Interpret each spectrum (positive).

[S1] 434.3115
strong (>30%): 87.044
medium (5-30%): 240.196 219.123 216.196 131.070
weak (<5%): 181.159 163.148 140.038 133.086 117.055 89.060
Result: Best ion formula, uncertain: C22H44NO7+. (p = 0.71). Eluted at 479 s.
Peak formulas, by exact mass: m/z 87.044 C4H7O2+; m/z 89.060 C4H9O2+; m/z 117.055 C5H9O3+; m/z 131.070 C6H11O3+; m/z 216.196 C12H26NO2+; m/z 219.123 C10H19O5+; m/z 240.196 C14H26NO2+

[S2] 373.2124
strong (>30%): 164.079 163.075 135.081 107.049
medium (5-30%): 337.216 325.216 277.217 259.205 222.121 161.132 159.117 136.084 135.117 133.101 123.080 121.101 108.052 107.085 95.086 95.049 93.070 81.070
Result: Candidate ion formulas, none certain: C21H29N2O4+, score 0.52. If right, neutral C21H28N2O4, [M+H]+. Under C21H29N2O4+: fragment formulas: 277.217 C18H29O2+, 259.205 C18H27O+, 163.075 C10H11O2+, 161.132 C12H17+, 159.117 C12H15+, 135.117 C10H15+, 135.081 C9H11O+, 123.080 C8H11O+, 121.101 C9H13+, 107.085 C8H11+, 107.049 C7H7O+, 95.086 C7H11+, 95.049 C6H7O+, 93.070 C7H9+, 81.070 C6H9+. Eluted at 481 s.

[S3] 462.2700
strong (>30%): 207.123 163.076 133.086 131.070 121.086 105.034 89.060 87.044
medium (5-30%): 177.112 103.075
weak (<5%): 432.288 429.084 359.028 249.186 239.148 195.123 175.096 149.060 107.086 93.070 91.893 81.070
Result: Best ion formula, uncertain: C22H40NO9+. (p = 0.57). Eluted at 483 s.
Peak formulas, by exact mass: m/z 87.044 C4H7O2+; m/z 89.060 C4H9O2+; m/z 103.075 C5H11O2+; m/z 105.034 C7H5O+; m/z 121.086 C5H13O3+; m/z 131.070 C6H11O3+; m/z 149.060 C9H9O2+; m/z 163.076 C10H11O2+; m/z 175.096 C8H15O4+; m/z 177.112 C8H17O4+; m/z 207.123 C9H19O5+

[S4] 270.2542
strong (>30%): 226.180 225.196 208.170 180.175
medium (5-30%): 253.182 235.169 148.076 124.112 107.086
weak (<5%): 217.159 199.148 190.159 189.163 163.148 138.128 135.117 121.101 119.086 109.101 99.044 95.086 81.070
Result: Losses from the precursor: C2H7N to 225.196. Fragments with one fitting formula: 124.112 C8H14N+. Eluted at 485 s.

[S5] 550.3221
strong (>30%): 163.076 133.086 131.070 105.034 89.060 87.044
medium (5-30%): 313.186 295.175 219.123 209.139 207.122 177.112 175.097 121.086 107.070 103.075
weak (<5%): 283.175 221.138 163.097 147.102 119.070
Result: Best ion formula, uncertain: C26H48NO11+. (p = 0.89). Eluted at 489 s.
Peak formulas, by exact mass: m/z 87.044 C4H7O2+; m/z 89.060 C4H9O2+; m/z 103.075 C5H11O2+; m/z 105.034 C7H5O+; m/z 107.070 C4H11O3+; m/z 119.070 C5H11O3+; m/z 121.086 C5H13O3+; m/z 131.070 C6H11O3+; m/z 163.076 C10H11O2+; m/z 175.097 C8H15O4+; m/z 177.112 C8H17O4+; m/z 207.122 C9H19O5+; m/z 209.139 C9H21O5+; m/z 219.123 C10H19O5+; m/z 295.175 C13H27O7+; m/z 313.186 C13H29O8+

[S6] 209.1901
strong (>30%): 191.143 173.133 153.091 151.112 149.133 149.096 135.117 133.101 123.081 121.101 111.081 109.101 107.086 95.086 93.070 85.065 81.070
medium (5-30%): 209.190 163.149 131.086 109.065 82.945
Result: C14H25O+; most likely C14H24O as [M+H]+. No structure assigned. (p = 0.87). Eluted at 490 s.
Peak formulas, by exact mass: m/z 81.070 C6H9+; m/z 85.065 C5H9O+; m/z 93.070 C7H9+; m/z 95.086 C7H11+; m/z 107.086 C8H11+; m/z 109.065 C7H9O+; m/z 109.101 C8H13+; m/z 111.081 C7H11O+ (C7H14 lost); m/z 121.101 C9H13+ (C5H12O lost); m/z 123.081 C8H11O+ (C6H14 lost); m/z 135.117 C10H15+ (C4H10O lost); m/z 149.133 C11H17+ (C3H8O lost); m/z 151.112 C10H15O+ (C4H10 lost); m/z 163.149 C12H19+ (C2H6O lost); m/z 209.190 precursor

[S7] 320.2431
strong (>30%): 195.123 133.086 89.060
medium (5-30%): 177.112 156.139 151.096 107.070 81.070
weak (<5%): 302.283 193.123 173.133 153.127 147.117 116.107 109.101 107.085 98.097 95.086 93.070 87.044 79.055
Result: C16H34NO5+; most likely C16H30O5 as [M+NH4]+. No structure assigned. (p = 0.86). Eluted at 490 s.
Peak formulas, by exact mass: m/z 81.070 C6H9+; m/z 89.060 C4H9O2+; m/z 107.070 C4H11O3+; m/z 109.101 C8H13+; m/z 151.096 C6H15O4+; m/z 156.139 C9H18NO+; m/z 177.112 C8H17O4+; m/z 195.123 C8H19O5+
Chance of each structure for C16H30O5 [M+NH4]+: 2-[2-[2-(2-octa-2,7-dienoxyethoxy)ethoxy]ethoxy]ethanol, C=CCCCC=CCOCCOCCOCCOCCO, p=0.18; OCCOCCOCCOCCOC1CCC=CCCC1 (in silico), p=0.04; other, p=0.78

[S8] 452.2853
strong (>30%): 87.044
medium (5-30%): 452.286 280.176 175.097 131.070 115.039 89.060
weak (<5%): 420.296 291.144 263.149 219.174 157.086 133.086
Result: Best ion formula, uncertain: C21H42NO9+. (p = 0.70). Eluted at 491 s.
Peak formulas, by exact mass: m/z 87.044 C4H7O2+; m/z 89.060 C4H9O2+; m/z 115.039 C5H7O3+; m/z 131.070 C6H11O3+; m/z 175.097 C8H15O4+; m/z 280.176 C12H26NO6+; m/z 452.286 precursor

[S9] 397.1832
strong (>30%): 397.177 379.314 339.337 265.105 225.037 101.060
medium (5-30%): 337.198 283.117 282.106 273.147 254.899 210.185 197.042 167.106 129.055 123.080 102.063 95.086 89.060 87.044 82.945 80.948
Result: Fragments with one fitting formula: 129.055 C6H9O3+, 123.080 C8H11O+, 101.060 C5H9O2+, 95.086 C7H11+, 89.060 C4H9O2+, 87.044 C4H7O2+. Often a marker: 89.060 (polyethylene glycol unit); isomers are possible. Eluted at 491 s.

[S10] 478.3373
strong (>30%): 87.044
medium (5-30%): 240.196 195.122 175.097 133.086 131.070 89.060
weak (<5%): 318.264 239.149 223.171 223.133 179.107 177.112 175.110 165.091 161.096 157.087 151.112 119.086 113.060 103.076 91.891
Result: Candidate ion formulas, none certain: C24H48NO8+, score 0.80. If right, neutral C24H44O8, [M+NH4]+. Under C24H48NO8+: fragments: 240.196 C14H26NO2+, 239.149 C10H23O6+, 195.122 C8H19O5+, 175.097 C8H15O4+, 165.091 C10H13O2+, 131.070 C6H11O3+, 89.060 C4H9O2+, 87.044 C4H7O2+. Eluted at 492 s.

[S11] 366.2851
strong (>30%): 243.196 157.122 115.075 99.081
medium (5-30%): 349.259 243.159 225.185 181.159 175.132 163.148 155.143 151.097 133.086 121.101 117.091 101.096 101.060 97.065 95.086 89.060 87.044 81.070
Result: Best ion formula, uncertain: C18H40NO6+. (p = 0.85). Eluted at 493 s.
Peak formulas, by exact mass: m/z 81.070 C6H9+; m/z 87.044 C4H7O2+; m/z 89.060 C4H9O2+; m/z 95.086 C7H11+; m/z 97.065 C6H9O+; m/z 99.081 C6H11O+; m/z 101.060 C5H9O2+; m/z 101.096 C6H13O+; m/z 115.075 C6H11O2+; m/z 117.091 C6H13O2+; m/z 121.101 C9H13+; m/z 151.097 C6H15O4+; m/z 155.143 C10H19O+; m/z 157.122 C9H17O2+; m/z 163.148 C12H19+; m/z 175.132 C9H19O3+; m/z 181.159 C12H21O+; m/z 349.259 C18H37O6+ (NH3 lost)

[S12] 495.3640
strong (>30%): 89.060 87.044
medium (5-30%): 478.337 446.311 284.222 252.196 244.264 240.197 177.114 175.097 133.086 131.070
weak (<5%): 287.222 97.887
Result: Candidate ion formulas, none certain: C24H51N2O8+, score 0.82. If right, neutral C24H47NO8, [M+NH4]+. Under C24H51N2O8+: fragments: 478.337 C24H48NO8+, 446.311 C23H44NO7+, 287.222 C16H31O4+, 252.196 C15H26NO2+, 244.264 C15H34NO+, 240.197 C14H26NO2+, 175.097 C8H15O4+, 131.070 C6H11O3+, 89.060 C4H9O2+, 87.044 C4H7O2+. Eluted at 494 s.

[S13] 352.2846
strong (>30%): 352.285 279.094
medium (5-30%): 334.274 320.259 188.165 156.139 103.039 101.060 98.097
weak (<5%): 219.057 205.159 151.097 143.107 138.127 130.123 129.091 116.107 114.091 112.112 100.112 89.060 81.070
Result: Best ion formula, uncertain: C21H38NO3+. (p = 0.81). Eluted at 494 s.
Peak formulas, by exact mass: m/z 98.097 C6H12N+; m/z 101.060 C5H9O2+; m/z 103.039 C4H7O3+; m/z 112.112 C7H14N+; m/z 116.107 C6H14NO+; m/z 129.091 C7H13O2+; m/z 130.123 C7H16NO+; m/z 156.139 C9H18NO+; m/z 188.165 C10H22NO2+; m/z 320.259 C20H34NO2+ (CH4O lost); m/z 334.274 C21H36NO2+ (H2O lost); m/z 352.285 precursor

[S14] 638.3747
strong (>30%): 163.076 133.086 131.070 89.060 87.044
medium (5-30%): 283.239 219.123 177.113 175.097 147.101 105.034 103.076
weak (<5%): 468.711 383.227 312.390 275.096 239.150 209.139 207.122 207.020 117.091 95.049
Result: Best ion formula, uncertain: C30H56NO13+. The call may need more than this one scan. (p = 0.59). Eluted at 495 s.
Peak formulas, by exact mass: m/z 87.044 C4H7O2+; m/z 89.060 C4H9O2+; m/z 103.076 C5H11O2+; m/z 105.034 C7H5O+; m/z 131.070 C6H11O3+; m/z 147.101 C7H15O3+; m/z 163.076 C10H11O2+; m/z 175.097 C8H15O4+; m/z 177.113 C8H17O4+; m/z 219.123 C10H19O5+; m/z 239.150 C10H23O6+
Chance of each structure for C30H52O13 [M+NH4]+: CCCCCCCCCCCCCC(=O)OC1C(OC(C)=O)C(COC(C)=O)OC(OCC(O)C(O)CO)C1OC(C)=O, p=0.38; other, p=0.62

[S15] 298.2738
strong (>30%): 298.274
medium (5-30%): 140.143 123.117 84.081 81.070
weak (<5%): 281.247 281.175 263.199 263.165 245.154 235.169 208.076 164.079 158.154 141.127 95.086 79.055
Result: Likely (2,2,6,6-tetramethylpiperidin-4-yl) nonanoate, CCCCCCCCC(=O)OC1CC(C)(C)NC(C)(C)C1 (C18H35NO2, [M+H]+). (p = 0.74). Eluted at 499 s.
Peak formulas, by exact mass: m/z 81.070 C6H9+; m/z 84.081 C5H10N+ tetrahydropyridinium (piperidine type); m/z 95.086 C7H11+; m/z 123.117 C9H15+; m/z 140.143 C9H18N+; m/z 298.274 precursor
Chance of each structure for C18H35NO2 [M+H]+: (2,2,6,6-tetramethylpiperidin-4-yl) nonanoate, CCCCCCCCC(=O)OC1CC(C)(C)NC(C)(C)C1, p=0.74; other, p=0.26

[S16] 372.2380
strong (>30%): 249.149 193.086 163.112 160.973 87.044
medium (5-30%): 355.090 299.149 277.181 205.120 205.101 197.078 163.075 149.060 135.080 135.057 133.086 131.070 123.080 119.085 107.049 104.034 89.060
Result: Fragments with one fitting formula: 163.112 C11H15O+, 135.080 C9H11O+, 131.070 C6H11O3+, 119.085 C9H11+, 107.049 C7H7O+, 104.034 C3H6NO3+, 89.060 C4H9O2+, 87.044 C4H7O2+. Eluted at 501 s.

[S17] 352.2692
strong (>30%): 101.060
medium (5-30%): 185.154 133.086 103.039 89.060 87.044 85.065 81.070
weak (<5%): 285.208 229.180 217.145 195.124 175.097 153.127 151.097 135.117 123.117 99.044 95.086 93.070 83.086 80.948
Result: Candidate ion formulas, none certain: C17H38NO6+, score 0.66. If right, neutral C17H34O6, [M+NH4]+. Under C17H38NO6+: fragments: 185.154 C11H21O2+, 153.127 C10H17O+, 103.039 C4H7O3+, 101.060 C5H9O2+, 89.060 C4H9O2+, 87.044 C4H7O2+, 85.065 C5H9O+, 81.070 C6H9+. Eluted at 501 s.

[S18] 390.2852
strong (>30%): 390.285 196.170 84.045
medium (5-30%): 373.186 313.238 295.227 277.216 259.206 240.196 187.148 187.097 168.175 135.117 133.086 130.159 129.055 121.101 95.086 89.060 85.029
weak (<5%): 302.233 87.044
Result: Best ion formula, uncertain: C20H40NO6+. The call may need more than this one scan. (p = 0.75). Eluted at 501 s.
Peak formulas, by exact mass: m/z 85.029 C4H5O2+; m/z 87.044 C4H7O2+; m/z 89.060 C4H9O2+; m/z 95.086 C7H11+; m/z 121.101 C9H13+; m/z 129.055 C6H9O3+; m/z 135.117 C10H15+; m/z 168.175 C11H22N+; m/z 187.097 C9H15O4+; m/z 187.148 C14H19+; m/z 196.170 C12H22NO+; m/z 240.196 C14H26NO2+; m/z 259.206 C18H27O+; m/z 277.216 C18H29O2+; m/z 295.227 C18H31O3+ (C2H9NO3 lost); m/z 302.233 C16H32NO4+ (C4H8O2 lost); m/z 313.238 C18H33O4+ (C2H7NO2 lost); m/z 390.285 precursor

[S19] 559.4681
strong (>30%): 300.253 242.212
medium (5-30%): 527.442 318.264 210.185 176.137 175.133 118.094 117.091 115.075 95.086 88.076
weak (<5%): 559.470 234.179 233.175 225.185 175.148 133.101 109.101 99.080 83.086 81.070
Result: Best ion formula, uncertain: C31H63N2O6+. (p = 0.72). Eluted at 502 s.
Peak formulas, by exact mass: m/z 88.076 C4H10NO+; m/z 95.086 C7H11+; m/z 115.075 C6H11O2+; m/z 117.091 C6H13O2+; m/z 175.133 C9H19O3+; m/z 175.148 C13H19+; m/z 210.185 C13H24NO+; m/z 242.212 C14H28NO2+; m/z 300.253 C17H34NO3+; m/z 318.264 C17H36NO4+; m/z 527.442 C30H59N2O5+ (CH4O lost); m/z 559.470 precursor

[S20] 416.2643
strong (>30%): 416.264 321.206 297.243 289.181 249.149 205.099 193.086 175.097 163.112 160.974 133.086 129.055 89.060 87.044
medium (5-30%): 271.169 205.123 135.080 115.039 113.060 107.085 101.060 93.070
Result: Candidate ion formulas, none certain: C21H38NO7+, score 0.55. Under C21H38NO7+: assigned ions: 321.206 C19H29O4+, 297.243 C18H33O3+, 289.181 C18H25O3+, 271.169 C18H23O2+, 205.123 C13H17O2+, 193.086 C11H13O3+, 175.097 C8H15O4+, 163.112 C11H15O+, 135.080 C9H11O+, 129.055 C6H9O3+, 115.039 C5H7O3+, 113.060 C6H9O2+, 107.085 C8H11+, 101.060 C5H9O2+, 93.070 C7H9+, 89.060 C4H9O2+, 87.044 C4H7O2+. Eluted at 506 s.

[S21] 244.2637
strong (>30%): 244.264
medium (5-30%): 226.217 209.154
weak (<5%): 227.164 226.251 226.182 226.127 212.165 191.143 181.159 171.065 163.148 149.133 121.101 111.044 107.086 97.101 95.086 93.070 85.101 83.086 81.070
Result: Best ion formula, uncertain: C15H34NO+. The call may need more than this one scan. Eluted at 507 s.

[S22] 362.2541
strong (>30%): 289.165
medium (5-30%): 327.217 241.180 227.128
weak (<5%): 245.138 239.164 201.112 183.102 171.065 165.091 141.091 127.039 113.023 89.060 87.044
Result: Best ion formula, uncertain: C18H36NO6+. (p = 0.68). Eluted at 508 s.
Peak formulas, by exact mass: m/z 127.039 C6H7O3+; m/z 183.102 C10H15O3+; m/z 241.180 C14H25O3+; m/z 289.165 C14H25O6+ (C4H11N lost); m/z 327.217 C18H31O5+ (H2O + NH3 lost)

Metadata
Source given for the study: Ocean Environmental Samples
Acquired on: Q Exactive
Sample: method: Q Exactive LC-MS
Title: 220420 PlumesBlooms EnvMetabOrbi
